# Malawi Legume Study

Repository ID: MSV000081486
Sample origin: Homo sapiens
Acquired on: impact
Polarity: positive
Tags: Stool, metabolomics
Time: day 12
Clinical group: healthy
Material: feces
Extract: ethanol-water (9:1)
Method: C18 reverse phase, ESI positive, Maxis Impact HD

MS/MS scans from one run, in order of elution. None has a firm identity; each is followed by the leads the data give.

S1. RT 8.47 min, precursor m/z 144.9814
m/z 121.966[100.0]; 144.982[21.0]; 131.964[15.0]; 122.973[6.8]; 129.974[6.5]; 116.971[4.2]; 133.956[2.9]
Likely inorganic or metal-containing ion. Confidence 0.80.

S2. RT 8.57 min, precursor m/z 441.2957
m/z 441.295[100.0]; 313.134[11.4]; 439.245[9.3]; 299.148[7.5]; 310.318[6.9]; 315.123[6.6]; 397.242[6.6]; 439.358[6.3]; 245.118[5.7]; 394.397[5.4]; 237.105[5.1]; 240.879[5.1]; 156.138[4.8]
Ion formula probably C26H42NaO4+. This ion alone may not settle the call.

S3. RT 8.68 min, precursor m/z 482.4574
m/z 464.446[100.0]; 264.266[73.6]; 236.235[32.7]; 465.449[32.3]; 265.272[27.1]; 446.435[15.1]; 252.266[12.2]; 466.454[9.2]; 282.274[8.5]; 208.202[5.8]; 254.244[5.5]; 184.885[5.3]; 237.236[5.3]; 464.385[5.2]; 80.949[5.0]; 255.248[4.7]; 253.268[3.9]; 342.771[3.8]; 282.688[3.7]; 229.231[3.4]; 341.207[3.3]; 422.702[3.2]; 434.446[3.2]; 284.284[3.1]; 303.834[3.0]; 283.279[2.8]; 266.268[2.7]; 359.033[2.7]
Ion formula probably C30H60NO3+. This ion alone may not settle the call.

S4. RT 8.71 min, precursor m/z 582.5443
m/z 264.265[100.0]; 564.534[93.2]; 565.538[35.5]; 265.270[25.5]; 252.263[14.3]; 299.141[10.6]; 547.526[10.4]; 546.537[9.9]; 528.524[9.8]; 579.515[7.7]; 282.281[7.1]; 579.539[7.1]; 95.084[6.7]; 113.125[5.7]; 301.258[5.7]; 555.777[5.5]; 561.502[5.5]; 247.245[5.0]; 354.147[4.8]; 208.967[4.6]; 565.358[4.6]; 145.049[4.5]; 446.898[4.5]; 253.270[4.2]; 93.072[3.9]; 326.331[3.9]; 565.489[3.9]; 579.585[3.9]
Ion formula C36H72NO4+; adduct and structure open. This scan alone may not settle the call.

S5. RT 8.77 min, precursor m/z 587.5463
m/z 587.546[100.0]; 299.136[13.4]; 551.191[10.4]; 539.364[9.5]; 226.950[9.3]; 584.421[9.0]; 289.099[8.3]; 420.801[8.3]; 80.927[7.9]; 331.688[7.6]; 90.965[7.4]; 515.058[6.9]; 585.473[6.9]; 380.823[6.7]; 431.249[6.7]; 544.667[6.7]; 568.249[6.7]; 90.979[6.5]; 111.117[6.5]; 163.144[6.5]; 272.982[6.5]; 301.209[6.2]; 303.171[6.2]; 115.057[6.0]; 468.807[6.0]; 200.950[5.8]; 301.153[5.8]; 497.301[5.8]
Ion formula probably C36H72N2NaO2+. This ion alone may not settle the call.

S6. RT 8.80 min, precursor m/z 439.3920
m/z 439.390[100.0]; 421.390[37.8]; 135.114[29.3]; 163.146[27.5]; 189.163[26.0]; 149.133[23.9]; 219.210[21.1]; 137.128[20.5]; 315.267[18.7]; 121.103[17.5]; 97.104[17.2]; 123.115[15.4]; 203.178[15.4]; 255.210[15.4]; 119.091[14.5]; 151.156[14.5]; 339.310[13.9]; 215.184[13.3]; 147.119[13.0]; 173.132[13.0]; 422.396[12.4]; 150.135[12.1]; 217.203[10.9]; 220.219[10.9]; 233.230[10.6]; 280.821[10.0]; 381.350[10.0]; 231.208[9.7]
Ion formula probably C31H51O+.

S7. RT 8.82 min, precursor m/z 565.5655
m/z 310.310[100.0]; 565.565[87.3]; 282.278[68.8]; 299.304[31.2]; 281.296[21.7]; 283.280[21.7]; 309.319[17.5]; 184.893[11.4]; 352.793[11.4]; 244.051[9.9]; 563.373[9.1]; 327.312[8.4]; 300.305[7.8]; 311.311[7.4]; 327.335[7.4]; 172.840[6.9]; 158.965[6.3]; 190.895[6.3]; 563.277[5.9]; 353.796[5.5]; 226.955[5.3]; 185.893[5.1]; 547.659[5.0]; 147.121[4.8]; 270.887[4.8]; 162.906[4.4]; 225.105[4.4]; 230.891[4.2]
Ion formula probably C36H73N2O2+. Confidence 0.59.
Peaks: 565.565 precursor | 327.335 C20H43N2O+ | 310.310 C20H40NO+ | 299.304 C18H39N2O+ | 282.278 C18H36NO+ | 281.296 C18H37N2+
Candidates for C36H72N2O2 [M+H]+, with the chance of each: N-[2-(hexadecanoylamino)ethyl]octadecanamide, CCCCCCCCCCCCCCCCCC(=O)NCCNC(=O)CCCCCCCCCCCCCCC, p=0.37 | N-[4-(hexadecanoylamino)butyl]hexadecanamide, CCCCCCCCCCCCCCCC(=O)NCCCCNC(=O)CCCCCCCCCCCCCCC, p=0.06 | something else, p=0.57

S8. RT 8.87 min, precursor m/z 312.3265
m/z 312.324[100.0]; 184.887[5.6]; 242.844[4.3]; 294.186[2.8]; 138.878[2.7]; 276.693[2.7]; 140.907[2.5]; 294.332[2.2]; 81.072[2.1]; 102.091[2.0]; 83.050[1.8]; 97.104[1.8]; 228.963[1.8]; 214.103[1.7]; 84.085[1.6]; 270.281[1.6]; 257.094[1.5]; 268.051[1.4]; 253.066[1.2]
Ion formula probably C20H42NO+. This scan alone may not settle the call.

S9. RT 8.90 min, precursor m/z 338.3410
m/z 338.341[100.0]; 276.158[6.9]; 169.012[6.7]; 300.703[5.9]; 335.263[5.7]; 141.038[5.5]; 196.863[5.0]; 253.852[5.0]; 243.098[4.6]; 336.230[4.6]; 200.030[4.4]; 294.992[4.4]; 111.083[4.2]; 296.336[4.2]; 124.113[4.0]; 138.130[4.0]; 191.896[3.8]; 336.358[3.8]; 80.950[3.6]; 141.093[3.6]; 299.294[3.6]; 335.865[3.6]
Ion formula probably C22H44NO+. This scan alone may not settle the call.

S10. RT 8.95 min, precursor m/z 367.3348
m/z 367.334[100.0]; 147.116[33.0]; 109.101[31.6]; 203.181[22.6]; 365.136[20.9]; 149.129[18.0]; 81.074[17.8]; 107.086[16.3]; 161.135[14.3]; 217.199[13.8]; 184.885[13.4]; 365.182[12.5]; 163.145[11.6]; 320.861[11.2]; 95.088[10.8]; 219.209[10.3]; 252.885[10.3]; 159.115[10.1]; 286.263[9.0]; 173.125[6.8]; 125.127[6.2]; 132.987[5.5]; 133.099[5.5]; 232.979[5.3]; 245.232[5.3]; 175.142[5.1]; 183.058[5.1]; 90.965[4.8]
Ion formula probably C27H43+.

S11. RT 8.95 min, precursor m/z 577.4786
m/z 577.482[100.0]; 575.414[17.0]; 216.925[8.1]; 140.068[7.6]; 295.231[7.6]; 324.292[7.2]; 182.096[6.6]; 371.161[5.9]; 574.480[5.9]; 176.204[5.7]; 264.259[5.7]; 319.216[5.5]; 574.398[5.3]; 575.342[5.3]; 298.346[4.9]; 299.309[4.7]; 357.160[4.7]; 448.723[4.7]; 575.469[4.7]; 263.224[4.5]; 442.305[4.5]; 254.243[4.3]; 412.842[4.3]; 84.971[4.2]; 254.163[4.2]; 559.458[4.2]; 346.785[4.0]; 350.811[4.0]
Ion formula probably C36H65O5+. This scan alone may not settle the call.

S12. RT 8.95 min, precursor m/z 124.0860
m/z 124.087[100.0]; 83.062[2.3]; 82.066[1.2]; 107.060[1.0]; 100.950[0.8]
Ion formula probably C6H10N3+.

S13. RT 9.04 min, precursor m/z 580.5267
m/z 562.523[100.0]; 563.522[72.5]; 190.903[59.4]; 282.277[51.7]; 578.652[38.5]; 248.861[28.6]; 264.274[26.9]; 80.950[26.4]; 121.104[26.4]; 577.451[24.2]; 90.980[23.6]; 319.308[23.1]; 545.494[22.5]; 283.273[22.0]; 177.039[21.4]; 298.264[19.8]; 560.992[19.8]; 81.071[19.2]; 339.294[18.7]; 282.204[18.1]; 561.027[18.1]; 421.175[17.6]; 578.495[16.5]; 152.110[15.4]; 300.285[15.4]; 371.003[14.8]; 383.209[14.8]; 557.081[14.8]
Ion formula probably C36H70NO4+. This scan alone may not settle the call.

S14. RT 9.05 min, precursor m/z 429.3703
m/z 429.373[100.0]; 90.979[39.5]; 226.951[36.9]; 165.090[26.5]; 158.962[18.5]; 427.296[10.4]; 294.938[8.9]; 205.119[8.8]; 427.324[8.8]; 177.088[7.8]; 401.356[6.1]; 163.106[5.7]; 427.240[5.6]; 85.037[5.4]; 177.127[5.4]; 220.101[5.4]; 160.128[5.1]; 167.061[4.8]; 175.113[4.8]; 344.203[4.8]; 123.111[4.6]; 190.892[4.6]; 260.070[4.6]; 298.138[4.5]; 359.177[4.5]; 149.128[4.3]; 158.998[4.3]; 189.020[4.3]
Ion formula C29H49O2+; adduct and structure open. This scan alone may not settle the call.

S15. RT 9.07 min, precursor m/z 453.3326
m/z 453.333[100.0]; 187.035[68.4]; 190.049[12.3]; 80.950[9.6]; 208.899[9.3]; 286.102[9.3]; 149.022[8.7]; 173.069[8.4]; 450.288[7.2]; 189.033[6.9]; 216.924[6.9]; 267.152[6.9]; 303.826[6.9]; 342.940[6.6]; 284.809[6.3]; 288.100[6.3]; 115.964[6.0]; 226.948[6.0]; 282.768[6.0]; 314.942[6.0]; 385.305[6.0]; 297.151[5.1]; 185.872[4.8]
Ion formula probably C30H45O3+. This scan alone may not settle the call.

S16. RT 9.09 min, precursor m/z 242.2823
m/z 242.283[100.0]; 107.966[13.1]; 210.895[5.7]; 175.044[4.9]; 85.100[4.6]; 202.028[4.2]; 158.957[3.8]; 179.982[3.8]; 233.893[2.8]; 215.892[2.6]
Ion formula probably C16H36N+. This scan alone may not settle the call.

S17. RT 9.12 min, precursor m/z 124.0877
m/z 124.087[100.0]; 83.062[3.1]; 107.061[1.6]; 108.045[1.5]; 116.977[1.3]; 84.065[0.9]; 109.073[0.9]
Ion formula probably C6H10N3+. This scan alone may not settle the call.

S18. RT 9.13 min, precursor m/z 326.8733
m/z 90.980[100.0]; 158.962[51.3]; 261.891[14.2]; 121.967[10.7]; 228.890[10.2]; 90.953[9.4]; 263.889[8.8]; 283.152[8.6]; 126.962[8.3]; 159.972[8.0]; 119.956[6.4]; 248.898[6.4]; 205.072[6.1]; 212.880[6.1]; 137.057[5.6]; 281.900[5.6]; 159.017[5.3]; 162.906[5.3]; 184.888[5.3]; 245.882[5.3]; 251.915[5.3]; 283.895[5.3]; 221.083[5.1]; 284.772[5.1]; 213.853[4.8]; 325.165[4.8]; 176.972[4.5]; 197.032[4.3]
Likely inorganic or metal-containing ion. This scan alone may not settle the call. Confidence 0.74.

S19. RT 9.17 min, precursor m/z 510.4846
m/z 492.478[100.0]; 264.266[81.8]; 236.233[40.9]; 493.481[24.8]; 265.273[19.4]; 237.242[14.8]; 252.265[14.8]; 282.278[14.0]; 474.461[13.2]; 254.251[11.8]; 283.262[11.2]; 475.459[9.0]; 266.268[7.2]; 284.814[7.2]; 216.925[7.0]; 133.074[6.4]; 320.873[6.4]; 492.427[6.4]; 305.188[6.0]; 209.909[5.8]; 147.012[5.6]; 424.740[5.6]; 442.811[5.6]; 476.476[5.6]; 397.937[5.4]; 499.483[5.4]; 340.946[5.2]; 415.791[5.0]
Ion formula C32H64NO3+; adduct and structure open. This scan alone may not settle the call.
